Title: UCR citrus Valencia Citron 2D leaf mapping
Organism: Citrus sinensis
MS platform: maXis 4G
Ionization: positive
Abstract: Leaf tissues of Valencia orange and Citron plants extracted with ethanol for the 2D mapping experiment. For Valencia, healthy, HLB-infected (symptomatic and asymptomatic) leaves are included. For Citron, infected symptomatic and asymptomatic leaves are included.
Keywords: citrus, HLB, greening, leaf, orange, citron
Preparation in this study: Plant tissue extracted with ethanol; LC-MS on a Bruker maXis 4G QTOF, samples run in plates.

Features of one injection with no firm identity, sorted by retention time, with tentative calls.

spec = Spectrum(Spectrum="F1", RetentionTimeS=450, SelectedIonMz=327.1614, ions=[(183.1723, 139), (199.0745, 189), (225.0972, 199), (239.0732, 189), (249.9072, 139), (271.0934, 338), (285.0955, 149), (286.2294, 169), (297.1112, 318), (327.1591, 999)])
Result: Best ion formula, uncertain: C20H23O4+. A better scan would help confirm this. Some main peaks are unassigned, so the spectrum may be mixed.

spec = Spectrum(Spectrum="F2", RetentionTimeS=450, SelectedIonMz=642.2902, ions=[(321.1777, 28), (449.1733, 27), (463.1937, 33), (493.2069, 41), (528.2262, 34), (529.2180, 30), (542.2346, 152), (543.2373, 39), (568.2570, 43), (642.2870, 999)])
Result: Ranked ion formulas (unconfirmed): C34H44NO11+ 0.13. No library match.

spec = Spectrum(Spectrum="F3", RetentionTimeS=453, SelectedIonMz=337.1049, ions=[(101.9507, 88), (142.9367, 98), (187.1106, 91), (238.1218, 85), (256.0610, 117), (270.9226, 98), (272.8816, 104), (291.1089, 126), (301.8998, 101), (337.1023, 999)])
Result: Best ion formula, uncertain: C18H18NaO5+. Another ion of the same compound would help confirm this.

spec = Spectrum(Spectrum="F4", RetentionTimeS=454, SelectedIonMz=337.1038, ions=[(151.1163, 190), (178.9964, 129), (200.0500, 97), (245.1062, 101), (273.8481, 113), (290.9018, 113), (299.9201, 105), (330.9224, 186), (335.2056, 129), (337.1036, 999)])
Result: Best ion formula, uncertain: C18H18NaO5+. Another ion of the same compound would help confirm this.

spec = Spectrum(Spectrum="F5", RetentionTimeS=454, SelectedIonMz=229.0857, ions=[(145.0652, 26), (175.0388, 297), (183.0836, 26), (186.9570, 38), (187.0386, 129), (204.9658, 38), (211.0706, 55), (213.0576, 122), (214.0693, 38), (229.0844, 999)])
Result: Likely formula C14H12O3 ([M+H]+, ion C14H13O3+). Class: Coumarins and derivatives.
Fragment ions: 229.0844 = C14H13O3+ (precursor); 187.0386 = C11H7O3+; 175.0388 = C10H7O3+; 145.0652 = C10H9O+
Ranked candidates: Marmesin, CC(C)(O)C1Cc2cc3ccc(=O)oc3cc2O1 as [M+H-H2O]+ (0.07); Aegelinol, CC1(C)Oc2cc3oc(=O)ccc3cc2CC1O as [M+H-H2O]+ (0.06); angenomalin, C=C(C)C1Cc2c(ccc3ccc(=O)oc23)O1 as [M+H]+ (0.04); other (0.83)

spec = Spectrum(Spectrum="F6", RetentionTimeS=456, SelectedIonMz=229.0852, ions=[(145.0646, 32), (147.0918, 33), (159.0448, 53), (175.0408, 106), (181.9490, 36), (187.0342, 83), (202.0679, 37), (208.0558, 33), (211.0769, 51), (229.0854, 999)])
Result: The ion is C14H13O3+.

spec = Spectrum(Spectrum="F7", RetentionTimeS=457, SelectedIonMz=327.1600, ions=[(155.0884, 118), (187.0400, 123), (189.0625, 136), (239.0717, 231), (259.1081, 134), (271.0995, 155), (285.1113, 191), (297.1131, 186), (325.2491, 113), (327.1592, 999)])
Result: Best ion formula, uncertain: C20H23O4+.

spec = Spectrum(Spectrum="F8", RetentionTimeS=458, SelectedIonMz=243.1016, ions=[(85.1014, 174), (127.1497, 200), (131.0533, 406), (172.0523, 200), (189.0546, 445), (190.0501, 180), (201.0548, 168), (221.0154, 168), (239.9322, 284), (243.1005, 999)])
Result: Best ion formula, uncertain: C15H15O3+.

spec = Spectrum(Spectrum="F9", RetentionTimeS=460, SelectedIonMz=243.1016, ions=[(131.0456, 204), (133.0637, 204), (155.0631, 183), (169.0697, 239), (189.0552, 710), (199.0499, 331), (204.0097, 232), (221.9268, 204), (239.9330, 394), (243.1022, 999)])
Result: Best ion formula, uncertain: C15H15O3+.

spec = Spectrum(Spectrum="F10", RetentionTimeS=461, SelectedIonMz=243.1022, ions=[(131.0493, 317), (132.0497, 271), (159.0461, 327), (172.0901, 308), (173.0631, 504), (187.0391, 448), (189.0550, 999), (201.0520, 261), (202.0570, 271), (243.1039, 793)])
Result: The ion is C15H15O3+.

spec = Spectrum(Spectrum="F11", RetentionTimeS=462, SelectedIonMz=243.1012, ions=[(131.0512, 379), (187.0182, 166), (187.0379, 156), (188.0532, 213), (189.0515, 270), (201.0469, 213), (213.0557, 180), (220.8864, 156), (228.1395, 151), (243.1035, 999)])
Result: The ion is C15H15O3+. A better scan would help confirm this.

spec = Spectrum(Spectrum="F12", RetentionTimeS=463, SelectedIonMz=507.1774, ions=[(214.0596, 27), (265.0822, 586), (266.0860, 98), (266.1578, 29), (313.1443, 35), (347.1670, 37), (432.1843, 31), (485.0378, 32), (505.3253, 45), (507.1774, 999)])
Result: Best ion formula, uncertain: C30H28NaO6+. A better scan would help confirm this.
Fragment ions: 507.1774 = C30H28NaO6+ (precursor); 347.1670 = C23H23O3+; 313.1443 = C19H21O4+; 265.0822 = C15H14NaO3+

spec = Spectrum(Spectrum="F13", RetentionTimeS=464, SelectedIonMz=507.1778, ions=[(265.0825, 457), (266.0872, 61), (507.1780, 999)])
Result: Best ion formula, uncertain: C30H28NaO6+. A better scan would help confirm this.
Fragment ions: 507.1780 = C30H28NaO6+ (precursor); 265.0825 = C15H14NaO3+

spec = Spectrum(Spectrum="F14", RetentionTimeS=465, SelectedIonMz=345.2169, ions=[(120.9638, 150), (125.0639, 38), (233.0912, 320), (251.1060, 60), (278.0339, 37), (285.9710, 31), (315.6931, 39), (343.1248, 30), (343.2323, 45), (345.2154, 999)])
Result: The ion is C16H35NaO4P+. A better scan would help confirm this.

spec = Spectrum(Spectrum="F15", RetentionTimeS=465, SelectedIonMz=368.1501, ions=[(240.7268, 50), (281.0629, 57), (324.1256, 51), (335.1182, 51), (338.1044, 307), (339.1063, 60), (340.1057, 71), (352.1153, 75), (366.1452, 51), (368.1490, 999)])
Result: Best ion formula, uncertain: C21H22NO5+. A better scan would help confirm this.

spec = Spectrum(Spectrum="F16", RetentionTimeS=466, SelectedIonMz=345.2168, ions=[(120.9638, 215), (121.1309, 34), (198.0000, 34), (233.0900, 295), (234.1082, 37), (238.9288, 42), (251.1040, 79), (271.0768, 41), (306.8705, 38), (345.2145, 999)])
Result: Tentatively Bis(2-ethylhexyl) phosphate, CCCCC(CC)COP(=O)(O)OCC(CC)CCCC (C16H35O4P, [M+Na]+).

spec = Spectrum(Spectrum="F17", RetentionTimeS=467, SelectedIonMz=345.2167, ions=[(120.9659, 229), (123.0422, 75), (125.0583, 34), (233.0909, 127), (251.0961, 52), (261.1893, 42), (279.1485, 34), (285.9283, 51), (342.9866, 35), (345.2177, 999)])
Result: Best ion formula, uncertain: C16H35NaO4P+.

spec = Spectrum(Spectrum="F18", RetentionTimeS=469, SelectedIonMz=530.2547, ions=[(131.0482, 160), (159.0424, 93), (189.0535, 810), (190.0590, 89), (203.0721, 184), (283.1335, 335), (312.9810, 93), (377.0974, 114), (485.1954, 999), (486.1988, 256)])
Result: Neutral losses: C2H7N to 485.1954. Formula: undetermined. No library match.

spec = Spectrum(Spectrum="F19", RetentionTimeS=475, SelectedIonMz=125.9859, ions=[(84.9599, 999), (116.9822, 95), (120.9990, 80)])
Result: Likely calcium adduct ion: CaC3H4NO2+. A better scan would help confirm this.

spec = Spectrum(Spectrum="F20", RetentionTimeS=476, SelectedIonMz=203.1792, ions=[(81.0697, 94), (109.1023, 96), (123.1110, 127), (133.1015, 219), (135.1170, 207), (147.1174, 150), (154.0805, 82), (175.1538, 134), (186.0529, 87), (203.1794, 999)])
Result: The ion is C15H23+.

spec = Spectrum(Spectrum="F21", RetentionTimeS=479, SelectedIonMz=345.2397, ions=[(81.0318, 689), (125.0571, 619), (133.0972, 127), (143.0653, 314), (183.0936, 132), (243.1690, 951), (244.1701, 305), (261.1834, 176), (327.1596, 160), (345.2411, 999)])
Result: The ion is C20H34NaO3+. A better scan would help confirm this.

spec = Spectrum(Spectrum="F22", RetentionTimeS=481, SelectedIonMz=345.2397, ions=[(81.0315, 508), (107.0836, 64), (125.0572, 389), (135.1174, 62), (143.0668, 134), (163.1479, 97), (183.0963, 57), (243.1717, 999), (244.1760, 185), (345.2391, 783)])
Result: Likely formula C20H34O3 ([M+Na]+, ion C20H34NaO3+).
Fragment ions: 345.2391 = C20H34NaO3+ (precursor); 243.1717 = C15H24NaO+; 163.1479 = C12H19+; 143.0668 = C5H12NaO3+; 135.1174 = C10H15+; 125.0572 = C5H10NaO2+; 81.0315 = C3H6NaO+
Ranked candidates for C20H34O3 [M+Na]+: CC(C)CC(=O)OC1CC2(C)OC(C)(C)C1CC1C(C)CCC12 (0.11); CC1=CCC2(C)CCC(O)(C(C)C)C2C(OC(=O)CC(C)C)C1 (0.05); CCC(C)C(=O)OC(C)(C)C12CC3CC(C1)C(C(C)(C)O)(C3)C2 (0.04); other (0.80)

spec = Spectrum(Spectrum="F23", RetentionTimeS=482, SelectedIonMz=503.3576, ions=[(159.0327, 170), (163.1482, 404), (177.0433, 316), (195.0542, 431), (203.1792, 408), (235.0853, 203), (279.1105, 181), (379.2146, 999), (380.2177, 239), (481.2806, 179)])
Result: Low-mass fragments fit 163.1482 C12H19+. Formula: undetermined. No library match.

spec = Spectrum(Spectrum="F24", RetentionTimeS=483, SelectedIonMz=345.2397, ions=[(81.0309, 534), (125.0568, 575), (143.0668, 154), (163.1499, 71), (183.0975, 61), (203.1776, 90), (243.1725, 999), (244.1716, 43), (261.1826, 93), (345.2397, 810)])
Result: Likely formula C20H34O3 ([M+Na]+, ion C20H34NaO3+).
Fragment ions: 345.2397 = C20H34NaO3+ (precursor); 183.0975 = C8H16NaO3+; 143.0668 = C5H12NaO3+; 125.0568 = C5H10NaO2+; 81.0309 = C3H6NaO+
Ranked candidates for C20H34O3 [M+Na]+: CC(C)CC(=O)OC1CC2(C)OC(C)(C)C1CC1C(C)CCC12 (0.11); CC1=CCC2(C)CCC(O)(C(C)C)C2C(OC(=O)CC(C)C)C1 (0.05); CCC(C)C(=O)OC(C)(C)C12CC3CC(C1)C(C(C)(C)O)(C3)C2 (0.04); other (0.80)

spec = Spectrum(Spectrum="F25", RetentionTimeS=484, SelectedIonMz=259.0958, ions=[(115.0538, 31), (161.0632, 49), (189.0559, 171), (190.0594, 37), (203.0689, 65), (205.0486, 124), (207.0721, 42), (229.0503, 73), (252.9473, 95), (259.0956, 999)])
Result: Best ion formula, uncertain: C15H15O4+.

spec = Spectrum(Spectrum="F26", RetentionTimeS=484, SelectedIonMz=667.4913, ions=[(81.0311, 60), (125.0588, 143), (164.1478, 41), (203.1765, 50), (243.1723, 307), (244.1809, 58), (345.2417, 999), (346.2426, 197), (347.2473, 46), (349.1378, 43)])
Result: Best ion formula, uncertain: C40H68NaO6+.
Fragment ions: 125.0588 = C7H9O2+; 81.0311 = C3H6NaO+

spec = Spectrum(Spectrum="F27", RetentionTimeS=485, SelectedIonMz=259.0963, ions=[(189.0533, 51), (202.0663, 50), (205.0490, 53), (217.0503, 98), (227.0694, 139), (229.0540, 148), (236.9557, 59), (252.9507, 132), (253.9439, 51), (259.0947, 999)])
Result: Best ion formula, uncertain: C15H15O4+.

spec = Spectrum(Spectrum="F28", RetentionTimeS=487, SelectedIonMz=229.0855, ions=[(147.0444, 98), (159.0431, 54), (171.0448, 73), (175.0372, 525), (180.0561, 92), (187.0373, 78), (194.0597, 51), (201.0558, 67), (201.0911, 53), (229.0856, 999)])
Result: Likely formula C14H12O3 ([M+H]+, ion C14H13O3+).

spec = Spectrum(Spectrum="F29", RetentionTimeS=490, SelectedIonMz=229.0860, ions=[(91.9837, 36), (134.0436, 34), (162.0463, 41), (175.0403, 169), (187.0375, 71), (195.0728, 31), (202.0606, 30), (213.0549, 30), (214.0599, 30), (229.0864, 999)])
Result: Best ion formula, uncertain: C14H13O3+. Class: Coumarins and derivatives.
Fragment ions: 229.0864 = C14H13O3+ (precursor); 213.0549 = C13H9O3+; 187.0375 = C11H7O3+; 175.0403 = C10H7O3+
Ranked candidates for C14H14O4 [M+H-H2O]+: Marmesin, CC(C)(O)C1Cc2cc3ccc(=O)oc3cc2O1 (0.07); CC1(C)Oc2ccc3ccc(=O)oc3c2CC1O (0.04); Aegelinol, CC1(C)Oc2cc3oc(=O)ccc3cc2CC1O (0.03); other (0.86)

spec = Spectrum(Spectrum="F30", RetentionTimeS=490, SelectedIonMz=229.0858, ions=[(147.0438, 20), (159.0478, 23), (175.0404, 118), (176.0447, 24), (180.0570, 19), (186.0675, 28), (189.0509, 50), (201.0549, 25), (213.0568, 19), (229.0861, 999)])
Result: The ion is C14H13O3+.

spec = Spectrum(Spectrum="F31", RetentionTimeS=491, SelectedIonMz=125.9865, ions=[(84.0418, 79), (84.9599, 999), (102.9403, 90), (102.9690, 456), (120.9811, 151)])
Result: Likely calcium adduct ion: CaC3H4NO2+.

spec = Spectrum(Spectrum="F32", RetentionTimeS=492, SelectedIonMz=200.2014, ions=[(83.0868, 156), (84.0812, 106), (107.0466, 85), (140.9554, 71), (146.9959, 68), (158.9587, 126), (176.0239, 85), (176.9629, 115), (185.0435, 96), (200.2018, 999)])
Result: Best ion formula, uncertain: C12H26NO+. A better scan would help confirm this.

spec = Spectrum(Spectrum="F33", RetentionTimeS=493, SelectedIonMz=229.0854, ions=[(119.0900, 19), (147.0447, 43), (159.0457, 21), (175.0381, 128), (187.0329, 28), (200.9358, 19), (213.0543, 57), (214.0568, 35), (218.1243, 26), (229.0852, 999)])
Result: The ion is C14H13O3+.

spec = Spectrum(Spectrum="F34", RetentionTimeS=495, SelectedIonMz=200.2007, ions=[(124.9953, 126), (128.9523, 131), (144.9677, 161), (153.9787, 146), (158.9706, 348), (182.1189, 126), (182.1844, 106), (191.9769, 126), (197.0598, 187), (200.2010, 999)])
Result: The ion is C12H26NO+. A better scan would help confirm this.
